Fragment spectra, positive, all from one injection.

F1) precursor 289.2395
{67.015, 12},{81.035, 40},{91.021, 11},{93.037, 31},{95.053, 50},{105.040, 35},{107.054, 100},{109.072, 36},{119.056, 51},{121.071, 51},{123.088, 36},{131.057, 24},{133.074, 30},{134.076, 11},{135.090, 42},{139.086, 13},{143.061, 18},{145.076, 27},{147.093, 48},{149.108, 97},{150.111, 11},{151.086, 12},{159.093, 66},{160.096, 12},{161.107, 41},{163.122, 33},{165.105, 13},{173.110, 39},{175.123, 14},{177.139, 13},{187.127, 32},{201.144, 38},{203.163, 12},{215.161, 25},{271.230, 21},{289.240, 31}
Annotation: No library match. No formula scored well. By mass alone: 161.107 C10H13N2+, 149.108 C9H13N2+, 145.076 C9H9N2+. Retention time: 531 s.

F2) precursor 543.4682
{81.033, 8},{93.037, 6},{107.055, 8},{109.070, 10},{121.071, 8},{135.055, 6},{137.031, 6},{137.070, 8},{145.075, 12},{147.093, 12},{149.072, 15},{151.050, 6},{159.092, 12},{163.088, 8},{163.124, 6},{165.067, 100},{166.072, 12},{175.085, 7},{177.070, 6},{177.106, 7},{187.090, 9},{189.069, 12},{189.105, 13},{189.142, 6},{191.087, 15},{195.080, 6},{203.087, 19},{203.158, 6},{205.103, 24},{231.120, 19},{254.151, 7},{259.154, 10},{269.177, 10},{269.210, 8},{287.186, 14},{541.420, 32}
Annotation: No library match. No formula scored well. By mass alone: 159.092 C10H11N2+, 81.033 C5H5O+. Retention time: 616 s.

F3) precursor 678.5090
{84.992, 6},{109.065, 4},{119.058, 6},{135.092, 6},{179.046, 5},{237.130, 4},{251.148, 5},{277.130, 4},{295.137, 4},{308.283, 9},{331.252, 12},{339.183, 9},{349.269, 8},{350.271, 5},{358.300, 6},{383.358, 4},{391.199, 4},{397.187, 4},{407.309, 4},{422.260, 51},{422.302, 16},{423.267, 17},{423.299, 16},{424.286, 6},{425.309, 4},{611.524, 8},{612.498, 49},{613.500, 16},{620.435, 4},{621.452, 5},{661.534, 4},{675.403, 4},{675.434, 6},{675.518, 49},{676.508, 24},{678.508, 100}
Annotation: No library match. No formula scored well. By mass alone: 135.092 C8H11N2+, 109.065 C7H9O+. Retention time: 604 s.

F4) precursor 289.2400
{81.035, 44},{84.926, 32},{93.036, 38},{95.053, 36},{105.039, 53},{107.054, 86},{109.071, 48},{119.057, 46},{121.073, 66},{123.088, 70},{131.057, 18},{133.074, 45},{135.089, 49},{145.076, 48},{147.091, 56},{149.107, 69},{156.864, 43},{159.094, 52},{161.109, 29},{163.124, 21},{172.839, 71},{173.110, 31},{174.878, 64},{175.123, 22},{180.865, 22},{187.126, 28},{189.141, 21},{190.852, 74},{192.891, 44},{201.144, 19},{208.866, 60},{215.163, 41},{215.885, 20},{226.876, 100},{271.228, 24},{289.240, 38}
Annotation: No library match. No formula scored well. By mass alone: 149.107 C9H13N2+, 147.091 C9H11N2+, 145.076 C9H9N2+. Retention time: 751 s.

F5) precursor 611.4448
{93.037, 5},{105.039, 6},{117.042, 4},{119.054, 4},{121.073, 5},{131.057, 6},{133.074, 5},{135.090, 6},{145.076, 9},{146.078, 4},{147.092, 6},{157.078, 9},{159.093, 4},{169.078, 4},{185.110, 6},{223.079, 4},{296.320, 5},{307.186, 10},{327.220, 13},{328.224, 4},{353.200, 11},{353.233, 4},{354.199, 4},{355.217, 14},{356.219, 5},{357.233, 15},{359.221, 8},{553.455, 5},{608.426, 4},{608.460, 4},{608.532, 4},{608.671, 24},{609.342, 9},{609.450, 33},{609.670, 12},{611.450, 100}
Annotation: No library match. No formula scored well. By mass alone: 147.092 C9H11N2+, 145.076 C9H9N2+. Retention time: 623 s.

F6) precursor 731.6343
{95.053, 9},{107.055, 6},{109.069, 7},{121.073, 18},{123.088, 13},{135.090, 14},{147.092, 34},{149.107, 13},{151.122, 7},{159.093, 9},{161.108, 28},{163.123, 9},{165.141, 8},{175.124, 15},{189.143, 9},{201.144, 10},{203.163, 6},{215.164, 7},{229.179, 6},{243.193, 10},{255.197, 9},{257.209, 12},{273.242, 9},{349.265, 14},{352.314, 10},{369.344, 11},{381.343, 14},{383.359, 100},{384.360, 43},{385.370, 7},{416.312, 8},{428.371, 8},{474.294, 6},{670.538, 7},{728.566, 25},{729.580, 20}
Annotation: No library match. No formula scored well. By mass alone: 163.123 C10H15N2+, 161.108 C10H13N2+, 149.107 C9H13N2+, 147.092 C9H11N2+. Retention time: 627 s.

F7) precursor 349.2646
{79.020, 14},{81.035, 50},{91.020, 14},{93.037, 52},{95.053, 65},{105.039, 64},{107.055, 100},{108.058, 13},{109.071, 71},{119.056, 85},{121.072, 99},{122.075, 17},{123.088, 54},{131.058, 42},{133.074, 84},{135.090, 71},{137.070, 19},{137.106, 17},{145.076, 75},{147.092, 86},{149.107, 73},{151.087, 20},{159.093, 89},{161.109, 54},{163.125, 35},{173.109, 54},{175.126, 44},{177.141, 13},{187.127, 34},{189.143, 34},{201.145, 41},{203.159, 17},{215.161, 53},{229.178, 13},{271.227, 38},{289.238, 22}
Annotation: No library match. No formula scored well. By mass alone: 149.107 C9H13N2+, 147.092 C9H11N2+, 145.076 C9H9N2+. Retention time: 464 s.

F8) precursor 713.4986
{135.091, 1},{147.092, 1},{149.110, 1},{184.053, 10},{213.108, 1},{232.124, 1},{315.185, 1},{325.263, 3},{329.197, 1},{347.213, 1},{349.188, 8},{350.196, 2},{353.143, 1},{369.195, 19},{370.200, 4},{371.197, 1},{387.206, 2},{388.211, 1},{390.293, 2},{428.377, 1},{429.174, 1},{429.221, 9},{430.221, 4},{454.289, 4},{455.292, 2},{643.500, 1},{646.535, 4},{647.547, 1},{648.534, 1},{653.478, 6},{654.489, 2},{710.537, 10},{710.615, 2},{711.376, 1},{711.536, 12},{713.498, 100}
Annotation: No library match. No formula scored well. Losses from the precursor: C2H4O2 to 653.478. By mass alone: 147.092 C9H11N2+. Retention time: 586 s.

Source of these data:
Species: Sarcophyton glaucum
Mass spectrometer: maXis
Run details: setting: Short Drop-Off; material: soft coral crude extract; latitude and longitude as deposited: 7.27 N, 134.53 E; strain: S. glaucum clade F; extract: dichloromethane-methanol (1:1); method: C18 reverse phase, ESI positive, maXis
Title: Sarcophyton coral samples from Palau
